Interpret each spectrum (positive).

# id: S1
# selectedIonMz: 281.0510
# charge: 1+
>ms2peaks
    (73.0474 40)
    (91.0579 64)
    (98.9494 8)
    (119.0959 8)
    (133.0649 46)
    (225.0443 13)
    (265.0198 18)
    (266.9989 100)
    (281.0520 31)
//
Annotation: Likely siloxane background ion. Confidence 0.95. Retention 10.5 min.

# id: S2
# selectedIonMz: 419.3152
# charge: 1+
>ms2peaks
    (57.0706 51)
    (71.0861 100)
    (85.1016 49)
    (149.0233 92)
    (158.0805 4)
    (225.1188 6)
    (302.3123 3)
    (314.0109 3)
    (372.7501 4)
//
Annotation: Small ions: 149.0233 C8H5O3+, 85.1016 C6H13+, 71.0861 C5H11+. Often a marker: 149.0233 (phthalate); isomers are possible. No confident formula. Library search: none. Retention 10.6 min.

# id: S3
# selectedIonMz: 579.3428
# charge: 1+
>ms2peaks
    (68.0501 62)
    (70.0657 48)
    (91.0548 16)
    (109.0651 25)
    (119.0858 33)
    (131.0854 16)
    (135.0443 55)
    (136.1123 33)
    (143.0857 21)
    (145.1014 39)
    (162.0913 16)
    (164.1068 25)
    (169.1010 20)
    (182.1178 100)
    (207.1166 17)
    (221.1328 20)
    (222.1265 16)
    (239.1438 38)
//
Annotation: Ion formula probably C34H47N2O6+. Confidence 0.81. Retention 10.4 min.
Peak assignments: 68.0501: C4H6N+ | 70.0657: C4H8N+ | 91.0548: C7H7+ | 109.0651: C7H9O+ | 119.0858: C9H11+ | 131.0854: C10H11+ | 135.0443: C8H7O2+ | 136.1123: C9H14N+ | 143.0857: C11H11+ | 145.1014: C11H13+ | 162.0913: C10H12NO+ | 164.1068: C10H14NO+ | 169.1010: C13H13+ | 182.1178: C10H16NO2+ | 207.1166: C16H15+ | 221.1328: C17H17+ | 222.1265: C13H18O3+• | 239.1438: C17H19O+

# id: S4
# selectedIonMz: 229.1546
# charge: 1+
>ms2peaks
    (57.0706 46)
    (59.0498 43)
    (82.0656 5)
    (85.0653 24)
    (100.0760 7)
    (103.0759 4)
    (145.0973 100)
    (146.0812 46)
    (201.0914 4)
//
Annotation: C11H21N2O3+; most likely C11H20N2O3 as [M+H]+. No structure assigned. Confidence 0.72. Retention 10.4 min.
Ranked candidates for C11H20N2O3 [M+H]+: Oximoaspergillimide, CC(C)CC(=O)NC(=O)C(CC(C)C)=NO (0.35) | none of these (0.65)
Peak assignments: 57.0706: C4H9+ | 59.0498: C3H7O+ | 82.0656: C5H8N+ | 85.0653: C5H9O+ | 100.0760: C5H10NO+ | 145.0973: C6H13N2O2+ (C5H8O lost) | 146.0812: C6H12NO3+ (C5H9N lost)

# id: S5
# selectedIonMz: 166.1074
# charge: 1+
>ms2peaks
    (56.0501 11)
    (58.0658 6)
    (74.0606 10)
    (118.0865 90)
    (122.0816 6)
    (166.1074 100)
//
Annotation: Tentatively 2-hydroxy-N,N-bis(2-hydroxyethyl)ethanamine oxide, [O-][N+](CCO)(CCO)CCO (C6H15NO4, [M+H]+). Confidence 0.63. Retention 10.4 min.
Ranked candidates for C6H15NO4 [M+H]+: 2-hydroxy-N,N-bis(2-hydroxyethyl)ethanamine oxide, [O-][N+](CCO)(CCO)CCO (0.63) | none of these (0.37)
Peak assignments: 56.0501: C3H6N+ | 58.0658: C3H8N+ | 74.0606: C3H8NO+ (C3H8O3 lost) | 118.0865: C5H12NO2+ (CH4O2 lost) | 122.0816: C4H12NO3+ (C2H4O lost) | 166.1074: C6H16NO4+ (precursor)

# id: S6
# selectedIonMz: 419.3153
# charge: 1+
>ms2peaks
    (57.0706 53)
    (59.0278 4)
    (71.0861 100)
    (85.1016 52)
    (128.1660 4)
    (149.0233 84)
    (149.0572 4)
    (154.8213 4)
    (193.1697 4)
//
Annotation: Small ions: 149.0233 C8H5O3+, 85.1016 C6H13+, 71.0861 C5H11+. Often a marker: 149.0233 (phthalate); isomers are possible. No confident formula. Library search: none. Retention 11.0 min.

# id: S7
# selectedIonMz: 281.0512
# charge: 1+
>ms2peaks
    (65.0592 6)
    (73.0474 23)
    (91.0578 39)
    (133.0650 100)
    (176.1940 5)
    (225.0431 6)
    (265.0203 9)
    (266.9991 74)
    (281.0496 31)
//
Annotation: Likely siloxane background ion. Confidence 0.95. Retention 11.3 min.

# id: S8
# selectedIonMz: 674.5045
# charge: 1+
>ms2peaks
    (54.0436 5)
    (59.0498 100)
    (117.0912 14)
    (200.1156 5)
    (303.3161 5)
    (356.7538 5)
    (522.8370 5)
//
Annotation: Ion formula probably C33H72NO12+. Confidence 0.51. Retention 10.5 min.
Ranked candidates for C33H68O12 [M+NH4]+: PPG (11), CC(O)COC(C)COC(C)COC(C)COC(C)COC(C)COC(C)COC(C)COC(C)COC(C)COC(C)CO (0.20) | none of these (0.80)
Peak assignments: 59.0498: C3H7O+ | 117.0912: C6H13O2+

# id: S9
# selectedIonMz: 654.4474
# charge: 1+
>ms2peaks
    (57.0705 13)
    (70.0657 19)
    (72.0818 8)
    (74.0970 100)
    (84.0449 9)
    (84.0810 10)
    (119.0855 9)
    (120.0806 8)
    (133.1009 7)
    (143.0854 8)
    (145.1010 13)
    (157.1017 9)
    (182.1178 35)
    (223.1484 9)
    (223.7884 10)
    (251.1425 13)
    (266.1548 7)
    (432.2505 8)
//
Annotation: Small ions: 157.1017 C12H13+, 145.1010 C11H13+, 143.0854 C11H11+, 120.0806 C8H10N+, 119.0855 C9H11+, 84.0810 C5H10N+, 84.0449 C4H6NO+, 74.0970 C4H12N+, 70.0657 C4H8N+, 57.0705 C4H9+. Often a marker: 70.0657 (proline immonium); isomers are possible. Candidate ion formulas, none certain: C38H60N3O6+ (84% of fragment height). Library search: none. Retention 11.1 min.

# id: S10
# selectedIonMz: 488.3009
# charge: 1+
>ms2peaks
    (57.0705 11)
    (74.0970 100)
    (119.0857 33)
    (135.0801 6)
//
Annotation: Candidate ion formulas, none certain: C28H42NO6+ (79% of fragment height). Assuming C28H42NO6+: assigned ions: 135.0801 C9H11O+, 119.0857 C9H11+, 74.0970 C4H12N+, 57.0705 C4H9+. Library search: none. Retention 11.1 min.

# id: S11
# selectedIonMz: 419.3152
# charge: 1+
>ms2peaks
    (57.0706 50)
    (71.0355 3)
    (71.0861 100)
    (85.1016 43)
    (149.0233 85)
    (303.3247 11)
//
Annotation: Small ions: 149.0233 C8H5O3+, 85.1016 C6H13+, 71.0861 C5H11+. Often a marker: 149.0233 (phthalate); isomers are possible. No confident formula. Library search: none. Retention 10.5 min.

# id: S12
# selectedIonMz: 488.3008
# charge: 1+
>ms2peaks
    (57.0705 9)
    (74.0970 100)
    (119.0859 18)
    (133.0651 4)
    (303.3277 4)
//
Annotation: Small ions: 119.0859 C9H11+, 74.0970 C4H12N+, 57.0705 C4H9+. No confident formula. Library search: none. Retention 11.2 min.

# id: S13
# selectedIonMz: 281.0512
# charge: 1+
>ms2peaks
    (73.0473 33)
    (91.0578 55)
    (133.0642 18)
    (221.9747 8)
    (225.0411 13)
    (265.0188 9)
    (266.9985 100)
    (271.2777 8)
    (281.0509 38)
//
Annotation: Likely siloxane background ion. Confidence 0.95. Retention 11.2 min.

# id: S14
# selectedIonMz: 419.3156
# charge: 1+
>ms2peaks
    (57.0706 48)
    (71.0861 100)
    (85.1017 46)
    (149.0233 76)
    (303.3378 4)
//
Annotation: Small ions: 149.0233 C8H5O3+, 85.1017 C6H13+, 71.0861 C5H11+. Often a marker: 149.0233 (phthalate); isomers are possible. No confident formula. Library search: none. Retention 11.2 min.

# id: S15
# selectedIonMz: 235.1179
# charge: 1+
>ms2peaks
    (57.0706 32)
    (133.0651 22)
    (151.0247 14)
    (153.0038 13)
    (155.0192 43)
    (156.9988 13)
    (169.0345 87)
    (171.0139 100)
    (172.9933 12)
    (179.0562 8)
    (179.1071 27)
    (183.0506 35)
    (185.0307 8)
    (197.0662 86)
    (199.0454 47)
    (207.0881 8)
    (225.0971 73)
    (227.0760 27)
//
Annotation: No confident formula. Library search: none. Retention 10.7 min.

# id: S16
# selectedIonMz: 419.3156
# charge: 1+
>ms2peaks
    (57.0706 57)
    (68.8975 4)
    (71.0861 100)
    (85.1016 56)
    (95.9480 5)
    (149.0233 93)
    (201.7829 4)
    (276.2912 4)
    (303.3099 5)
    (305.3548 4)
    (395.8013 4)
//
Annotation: Small ions: 149.0233 C8H5O3+, 85.1016 C6H13+, 71.0861 C5H11+. Often a marker: 149.0233 (phthalate); isomers are possible. No confident formula. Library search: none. Retention 11.1 min.

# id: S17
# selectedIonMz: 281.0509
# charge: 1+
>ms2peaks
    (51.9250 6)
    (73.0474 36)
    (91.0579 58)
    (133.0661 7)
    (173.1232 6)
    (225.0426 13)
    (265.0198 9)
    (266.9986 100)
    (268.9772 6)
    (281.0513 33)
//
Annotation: Likely siloxane background ion. Confidence 0.95. Retention 10.6 min.

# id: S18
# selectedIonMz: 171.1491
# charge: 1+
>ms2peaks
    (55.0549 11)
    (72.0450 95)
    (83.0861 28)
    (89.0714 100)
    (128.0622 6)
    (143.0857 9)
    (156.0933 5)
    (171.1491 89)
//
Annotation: C9H19N2O+; most likely C9H18N2O as [M+H]+. No structure assigned. Confidence 0.90. Retention 10.8 min.
Ranked candidates for C9H18N2O [M+H]+: 3-Cyclohexyl-1,1-dimethylurea, CN(C)C(=O)NC1CCCCC1 (0.28) | none of these (0.72)
Peak assignments: 55.0549: C4H7+ | 72.0450: C3H6NO+ (C6H13N lost) | 83.0861: C6H11+ (C3H8N2O lost) | 89.0714: C3H9N2O+ (C6H10 lost) | 171.1491: C9H19N2O+ (precursor)

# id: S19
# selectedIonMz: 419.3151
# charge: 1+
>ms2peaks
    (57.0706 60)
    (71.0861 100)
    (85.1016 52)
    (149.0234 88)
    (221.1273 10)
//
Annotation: Small ions: 85.1016 C6H13+, 71.0861 C5H11+. No confident formula. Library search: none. Retention 10.8 min.

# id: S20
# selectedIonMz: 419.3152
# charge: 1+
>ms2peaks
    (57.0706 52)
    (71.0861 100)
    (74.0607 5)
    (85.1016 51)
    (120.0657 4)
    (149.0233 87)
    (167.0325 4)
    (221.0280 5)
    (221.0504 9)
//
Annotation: Small ions: 149.0233 C8H5O3+, 85.1016 C6H13+, 71.0861 C5H11+. Often a marker: 149.0233 (phthalate); isomers are possible. No confident formula. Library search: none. Retention 10.4 min.

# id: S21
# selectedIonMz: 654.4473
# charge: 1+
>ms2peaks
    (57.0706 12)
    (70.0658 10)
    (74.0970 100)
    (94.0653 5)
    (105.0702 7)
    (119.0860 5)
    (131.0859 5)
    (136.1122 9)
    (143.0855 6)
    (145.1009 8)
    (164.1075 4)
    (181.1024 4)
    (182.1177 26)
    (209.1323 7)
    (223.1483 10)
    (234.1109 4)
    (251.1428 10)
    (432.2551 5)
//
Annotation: Small ions: 143.0855 C11H11+, 136.1122 C9H14N+, 131.0859 C10H11+, 119.0860 C9H11+, 105.0702 C8H9+, 74.0970 C4H12N+. Candidate ion formulas, none certain: C38H60N3O6+ (77% of fragment height). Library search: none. Retention 11.0 min.

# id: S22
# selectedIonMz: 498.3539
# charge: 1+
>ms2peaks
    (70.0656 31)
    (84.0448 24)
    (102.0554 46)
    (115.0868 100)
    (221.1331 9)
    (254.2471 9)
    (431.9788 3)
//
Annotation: C26H48N3O6+; most likely C26H47N3O6 as [M+H]+. No structure assigned. Confidence 0.82. Retention 11.2 min.
Peak assignments: 70.0656: C4H8N+ | 84.0448: C4H6NO+ | 102.0554: C4H8NO2+ | 115.0868: C5H11N2O+ | 221.1331: C17H17+

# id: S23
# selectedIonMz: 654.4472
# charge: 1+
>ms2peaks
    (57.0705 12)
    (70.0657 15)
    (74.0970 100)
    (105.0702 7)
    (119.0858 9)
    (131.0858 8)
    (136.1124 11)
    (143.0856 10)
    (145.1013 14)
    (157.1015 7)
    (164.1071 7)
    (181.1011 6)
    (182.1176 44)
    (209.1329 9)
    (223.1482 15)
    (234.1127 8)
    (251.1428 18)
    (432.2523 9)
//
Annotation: Small ions: 164.1071 C10H14NO+, 157.1015 C12H13+, 145.1013 C11H13+, 143.0856 C11H11+, 136.1124 C9H14N+, 131.0858 C10H11+, 119.0858 C9H11+, 105.0702 C8H9+, 74.0970 C4H12N+, 70.0657 C4H8N+. Candidate ion formulas, none certain: C38H60N3O6+ (95% of fragment height). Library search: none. Retention 10.9 min.

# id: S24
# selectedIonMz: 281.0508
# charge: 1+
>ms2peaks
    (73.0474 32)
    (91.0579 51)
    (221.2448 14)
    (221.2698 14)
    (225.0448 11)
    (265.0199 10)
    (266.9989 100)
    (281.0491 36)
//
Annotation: Likely siloxane background ion. Confidence 0.95. Retention 10.7 min.

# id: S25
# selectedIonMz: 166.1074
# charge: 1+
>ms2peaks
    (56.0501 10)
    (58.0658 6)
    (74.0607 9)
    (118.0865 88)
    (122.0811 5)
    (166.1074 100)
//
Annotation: Tentatively 2-hydroxy-N,N-bis(2-hydroxyethyl)ethanamine oxide, [O-][N+](CCO)(CCO)CCO (C6H15NO4, [M+H]+). Likely class: Organonitrogen compounds. Confidence 0.63. Retention 11.1 min.
Ranked candidates for C6H15NO4 [M+H]+: 2-hydroxy-N,N-bis(2-hydroxyethyl)ethanamine oxide, [O-][N+](CCO)(CCO)CCO (0.63) | none of these (0.37)
Peak assignments: 56.0501: C3H6N+ | 58.0658: C3H8N+ | 74.0607: C3H8NO+ (C3H8O3 lost) | 118.0865: C5H12NO2+ (CH4O2 lost) | 122.0811: C4H12NO3+ (C2H4O lost) | 166.1074: C6H16NO4+ (precursor)

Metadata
Sample origin: Bacillus subtilis and Botrytis cinerea
MS platform: Q Exactive HF
This injection: method: native metabolomics, Q Exactive HF; treatment: co-culture
Project: 20220712- Native metabolomics
Accession: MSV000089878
